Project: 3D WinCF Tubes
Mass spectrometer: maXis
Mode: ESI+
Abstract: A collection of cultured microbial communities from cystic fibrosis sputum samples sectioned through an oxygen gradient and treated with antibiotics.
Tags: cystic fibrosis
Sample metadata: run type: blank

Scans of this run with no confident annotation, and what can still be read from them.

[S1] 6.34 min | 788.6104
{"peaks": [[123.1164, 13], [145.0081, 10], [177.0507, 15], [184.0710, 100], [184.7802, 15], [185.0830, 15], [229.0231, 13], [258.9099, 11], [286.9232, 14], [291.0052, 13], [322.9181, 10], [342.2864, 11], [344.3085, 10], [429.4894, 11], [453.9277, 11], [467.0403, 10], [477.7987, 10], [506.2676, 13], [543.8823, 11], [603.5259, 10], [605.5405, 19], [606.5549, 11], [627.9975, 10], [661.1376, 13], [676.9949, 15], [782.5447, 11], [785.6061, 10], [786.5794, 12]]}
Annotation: The ion is C44H87NO8P+. A better scan would help confirm this.

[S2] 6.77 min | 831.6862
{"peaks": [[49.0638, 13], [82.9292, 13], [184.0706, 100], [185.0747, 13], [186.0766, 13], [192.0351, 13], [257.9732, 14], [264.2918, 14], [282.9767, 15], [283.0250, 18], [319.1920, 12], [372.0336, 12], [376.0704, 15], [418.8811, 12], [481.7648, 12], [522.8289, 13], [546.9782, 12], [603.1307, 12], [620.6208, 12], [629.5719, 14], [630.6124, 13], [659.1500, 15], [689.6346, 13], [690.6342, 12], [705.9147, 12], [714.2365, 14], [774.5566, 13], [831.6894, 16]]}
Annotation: The ion is C47H96N2O7P+. A better scan would help confirm this.

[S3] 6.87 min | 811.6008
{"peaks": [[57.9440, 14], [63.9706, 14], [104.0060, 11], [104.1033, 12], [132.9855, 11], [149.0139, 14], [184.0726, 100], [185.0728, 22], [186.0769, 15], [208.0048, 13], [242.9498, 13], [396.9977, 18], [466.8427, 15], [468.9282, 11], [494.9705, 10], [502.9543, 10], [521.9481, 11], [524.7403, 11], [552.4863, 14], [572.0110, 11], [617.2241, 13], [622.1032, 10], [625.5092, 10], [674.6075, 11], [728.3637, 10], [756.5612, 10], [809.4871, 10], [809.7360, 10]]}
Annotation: Tentative composition C46H85NO8P+. What was isolated is the M+1 isotope of that ion. Estimated probability 0.58.

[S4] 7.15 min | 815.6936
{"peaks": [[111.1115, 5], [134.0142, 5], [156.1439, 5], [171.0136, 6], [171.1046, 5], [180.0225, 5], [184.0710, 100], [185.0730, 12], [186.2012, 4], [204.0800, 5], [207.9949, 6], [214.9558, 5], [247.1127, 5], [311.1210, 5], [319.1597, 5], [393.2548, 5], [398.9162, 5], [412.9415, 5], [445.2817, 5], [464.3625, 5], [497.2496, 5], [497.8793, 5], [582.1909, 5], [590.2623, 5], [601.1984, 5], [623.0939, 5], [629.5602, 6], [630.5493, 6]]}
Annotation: Tentative composition C47H96N2O6P+. Some main peaks are unassigned, so the spectrum may be mixed.

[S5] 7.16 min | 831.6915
{"peaks": [[95.0847, 8, "C7H11+"], [104.1031, 6], [125.1271, 6], [127.1050, 7], [174.1500, 7], [184.0715, 100], [201.0302, 7], [252.2642, 7], [264.2646, 12], [265.2681, 9], [325.9645, 6], [362.8160, 7], [506.3560, 6, "C26H53NO6P+"], [543.8394, 8], [552.9635, 7], [573.4846, 6], [576.7979, 9], [576.9697, 7], [578.5131, 7, "C36H68NO4+"], [603.8236, 8], [618.7893, 8], [630.6223, 14], [647.5869, 7], [666.4780, 6], [693.1538, 6], [739.5584, 8], [812.6614, 6], [829.6421, 6]]}
Annotation: Tentative composition C47H96N2O7P+.

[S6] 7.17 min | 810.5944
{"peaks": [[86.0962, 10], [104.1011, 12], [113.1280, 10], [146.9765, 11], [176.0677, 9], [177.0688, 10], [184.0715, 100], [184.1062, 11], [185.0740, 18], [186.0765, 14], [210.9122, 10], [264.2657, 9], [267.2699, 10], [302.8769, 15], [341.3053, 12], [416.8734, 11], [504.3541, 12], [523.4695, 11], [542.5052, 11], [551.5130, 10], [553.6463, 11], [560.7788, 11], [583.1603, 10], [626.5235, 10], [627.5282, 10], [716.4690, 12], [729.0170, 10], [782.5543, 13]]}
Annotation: The ion is C46H85NO8P+. A better scan would help confirm this.

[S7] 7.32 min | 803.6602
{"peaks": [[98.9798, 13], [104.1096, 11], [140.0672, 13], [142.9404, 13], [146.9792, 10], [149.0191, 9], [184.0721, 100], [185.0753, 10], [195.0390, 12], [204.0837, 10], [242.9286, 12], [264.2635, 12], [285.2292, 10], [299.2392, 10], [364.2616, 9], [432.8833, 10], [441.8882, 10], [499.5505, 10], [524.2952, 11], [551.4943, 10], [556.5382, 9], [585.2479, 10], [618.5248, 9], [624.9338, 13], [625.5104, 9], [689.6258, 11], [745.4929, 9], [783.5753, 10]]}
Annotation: A weak lead: SM 40:1;O3, C45H91N2O7P, [M+H]+.

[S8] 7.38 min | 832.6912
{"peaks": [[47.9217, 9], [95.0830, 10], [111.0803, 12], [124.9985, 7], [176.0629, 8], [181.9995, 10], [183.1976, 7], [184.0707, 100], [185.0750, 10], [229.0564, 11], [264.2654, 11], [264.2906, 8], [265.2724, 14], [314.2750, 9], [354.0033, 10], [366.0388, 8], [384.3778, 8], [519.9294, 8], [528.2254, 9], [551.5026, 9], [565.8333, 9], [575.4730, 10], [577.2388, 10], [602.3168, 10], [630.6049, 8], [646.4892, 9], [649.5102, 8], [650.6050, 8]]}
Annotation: Tentative composition C47H96N2O7P+. What was isolated is the M+1 isotope of that ion.

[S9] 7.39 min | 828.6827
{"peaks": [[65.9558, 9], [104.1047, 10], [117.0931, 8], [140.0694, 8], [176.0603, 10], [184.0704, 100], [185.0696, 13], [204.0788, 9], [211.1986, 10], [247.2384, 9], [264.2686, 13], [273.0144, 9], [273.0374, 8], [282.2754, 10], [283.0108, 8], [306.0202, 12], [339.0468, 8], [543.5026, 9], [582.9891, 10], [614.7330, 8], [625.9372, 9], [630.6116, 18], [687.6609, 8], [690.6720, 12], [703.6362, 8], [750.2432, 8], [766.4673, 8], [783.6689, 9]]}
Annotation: Tentative composition C48H95NO7P+. This ion alone may not settle the call.

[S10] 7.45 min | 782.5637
{"peaks": [[124.9960, 8], [146.9808, 16, "C2H5NaO4P+"], [156.0348, 8], [184.0719, 100], [184.1105, 9], [185.0746, 9], [216.9161, 7], [281.2071, 7, "C15H30NaO3+"], [403.9549, 7], [449.0149, 8], [577.5129, 11], [579.5229, 8], [587.8458, 8], [595.4807, 7], [598.5615, 19], [599.4939, 11], [599.5576, 7, "C37H75O5+"], [625.5432, 9], [639.6323, 8], [667.4747, 9], [721.4913, 8], [723.4945, 20, "C39H73NaO8P+ (loss of C3H9N)"], [723.5721, 8], [724.4911, 13, "C38H72NNaO8P+ (loss of C4H10)"], [725.5405, 11], [739.1754, 7], [780.5568, 9], [782.5704, 23, "C42H82NNaO8P+ precursor"]]}
Annotation: Tentative composition C42H82NNaO8P+. Class: Glycerophospholipids. Estimated probability 0.66.

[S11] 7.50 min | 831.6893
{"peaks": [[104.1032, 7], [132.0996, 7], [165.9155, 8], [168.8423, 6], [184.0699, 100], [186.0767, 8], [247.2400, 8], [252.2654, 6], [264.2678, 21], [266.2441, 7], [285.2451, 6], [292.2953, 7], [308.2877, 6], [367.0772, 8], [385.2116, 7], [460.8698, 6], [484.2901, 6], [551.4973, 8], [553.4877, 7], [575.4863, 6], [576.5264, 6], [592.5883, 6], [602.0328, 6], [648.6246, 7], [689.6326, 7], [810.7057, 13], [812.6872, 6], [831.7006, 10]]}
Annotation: Tentative composition C47H96N2O7P+. A better scan would help confirm this.

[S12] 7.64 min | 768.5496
{"peaks": [[86.0927, 16], [95.0888, 16], [120.9599, 11], [146.9798, 13], [171.1102, 11], [184.0710, 100], [185.1010, 16], [210.0128, 11], [257.0963, 12, "C19H13O+"], [261.1892, 12], [265.2496, 12, "C18H33O+"], [308.9306, 15], [330.2719, 20], [341.3032, 25, "C21H41O3+"], [345.0134, 13], [371.1604, 14], [510.3641, 12], [542.4693, 12, "C32H65NO3P+"], [577.5695, 14, "C42H73+"], [589.5057, 12], [625.5211, 26, "C41H69O4+"], [627.5294, 25, "C41H71O4+"], [628.5388, 40, "C37H75NO4P+"], [630.5607, 14], [655.6188, 11], [659.9473, 11], [724.4902, 13, "C40H71NO8P+ (loss of C3H8)"], [756.5394, 12]]}
Annotation: Tentative composition C43H79NO8P+. Estimated probability 0.57.

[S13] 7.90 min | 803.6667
{"peaks": [[109.0967, 8], [140.0623, 11], [151.0275, 8], [184.0712, 100], [185.0777, 19], [238.1341, 8], [248.2458, 8], [263.2299, 9, "C13H31N2O3+"], [264.2621, 9], [282.2953, 8], [291.1918, 11], [324.1911, 14, "C14H31NO5P+"], [356.3596, 10], [366.1337, 8], [370.8502, 9], [374.8653, 8], [478.8204, 9], [503.3422, 9], [590.6086, 8], [593.9641, 11], [602.8143, 9], [614.2891, 12], [622.4008, 9], [624.5054, 9], [663.6350, 10], [709.5150, 9], [736.4819, 10], [803.6609, 11, "C45H92N2O7P+ precursor"]]}
Annotation: Tentative composition C45H92N2O7P+.

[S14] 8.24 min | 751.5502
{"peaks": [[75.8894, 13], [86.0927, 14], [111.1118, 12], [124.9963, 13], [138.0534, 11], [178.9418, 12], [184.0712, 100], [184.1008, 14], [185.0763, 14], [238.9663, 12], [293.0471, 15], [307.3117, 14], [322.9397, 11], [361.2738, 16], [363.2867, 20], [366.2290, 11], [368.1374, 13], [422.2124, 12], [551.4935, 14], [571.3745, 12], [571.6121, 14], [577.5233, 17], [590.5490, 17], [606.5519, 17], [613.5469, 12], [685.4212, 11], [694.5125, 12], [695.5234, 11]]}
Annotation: Tentative composition C43H77NO7P+.

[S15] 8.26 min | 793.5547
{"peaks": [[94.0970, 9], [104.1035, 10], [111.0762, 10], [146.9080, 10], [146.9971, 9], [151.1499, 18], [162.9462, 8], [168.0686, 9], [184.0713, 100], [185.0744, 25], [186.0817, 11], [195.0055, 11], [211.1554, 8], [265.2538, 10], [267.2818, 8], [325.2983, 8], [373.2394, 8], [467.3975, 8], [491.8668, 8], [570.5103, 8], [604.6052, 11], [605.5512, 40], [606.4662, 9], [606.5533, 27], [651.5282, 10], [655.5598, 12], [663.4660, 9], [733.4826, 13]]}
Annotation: Tentative composition C45H79NO8P+.

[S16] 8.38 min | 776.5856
{"peaks": [[109.0969, 10], [117.0997, 10], [124.9964, 14], [184.0733, 100], [185.0761, 20], [186.0718, 11], [195.0064, 11], [333.3539, 10], [385.2751, 19], [387.2324, 11, "C27H31O2+"], [566.5717, 10], [592.5658, 13, "C38H74NO3+"], [594.5827, 12, "C38H76NO3+"], [634.5842, 14], [635.3077, 11], [639.5839, 11, "C40H80O3P+"], [663.4552, 12, "C35H68O9P+"], [683.6119, 12, "C42H83O6+ (loss of NO3P)"], [710.8000, 13], [721.4717, 11], [730.3942, 11], [736.0591, 10], [758.5637, 12, "C42H81NO8P+ (loss of H2O)"], [759.5782, 18], [773.6276, 11], [774.5565, 32], [774.6019, 38], [776.5837, 18, "C42H83NO9P+ precursor"]]}
Annotation: Tentative composition C42H83NO9P+. A better scan would help confirm this. Estimated probability 0.61.

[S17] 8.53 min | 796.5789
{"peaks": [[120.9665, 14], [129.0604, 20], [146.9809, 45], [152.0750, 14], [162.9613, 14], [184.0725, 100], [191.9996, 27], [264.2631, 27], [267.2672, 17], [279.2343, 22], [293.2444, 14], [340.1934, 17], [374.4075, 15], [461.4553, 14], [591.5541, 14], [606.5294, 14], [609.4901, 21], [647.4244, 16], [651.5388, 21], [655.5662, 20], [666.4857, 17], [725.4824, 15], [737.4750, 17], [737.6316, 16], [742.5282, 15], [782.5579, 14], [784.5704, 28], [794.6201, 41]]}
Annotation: Tentative composition C45H83NO8P+. A better scan would help confirm this.

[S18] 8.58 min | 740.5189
{"peaks": [[91.0519, 16], [120.9639, 19], [124.9895, 14], [145.9984, 16, "C4H5NO3P+"], [148.1053, 19], [149.1367, 15], [163.1465, 27, "C12H19+"], [164.0044, 21], [182.0181, 15], [184.0734, 100], [185.0736, 39], [186.1121, 16, "C9H16NO3+"], [247.2445, 14], [263.2428, 17], [342.2974, 14, "C20H40NO3+"], [463.9865, 17], [496.3512, 14, "C28H51NO4P+"], [598.4789, 14], [599.5045, 19, "C39H67O4+"], [600.4961, 34, "C38H66NO4+"], [601.5166, 27, "C39H69O4+"], [602.5316, 14], [603.5299, 50, "C39H71O4+"], [603.6148, 16], [604.5264, 15, "C38H70NO4+"], [683.4444, 14], [697.4564, 15], [726.5559, 20]]}
Annotation: Tentative composition C41H75NO8P+. Estimated probability 0.57.

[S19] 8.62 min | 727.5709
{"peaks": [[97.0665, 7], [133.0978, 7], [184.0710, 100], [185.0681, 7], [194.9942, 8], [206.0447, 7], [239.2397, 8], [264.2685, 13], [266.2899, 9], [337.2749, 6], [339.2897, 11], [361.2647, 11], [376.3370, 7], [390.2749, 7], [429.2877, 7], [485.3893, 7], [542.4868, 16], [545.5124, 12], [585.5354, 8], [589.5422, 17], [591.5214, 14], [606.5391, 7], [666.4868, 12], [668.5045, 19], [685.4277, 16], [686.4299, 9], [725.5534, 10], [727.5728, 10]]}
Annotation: Tentative composition C41H80N2O6P+. A better scan would help confirm this. Some main peaks are unassigned, so the spectrum may be mixed.
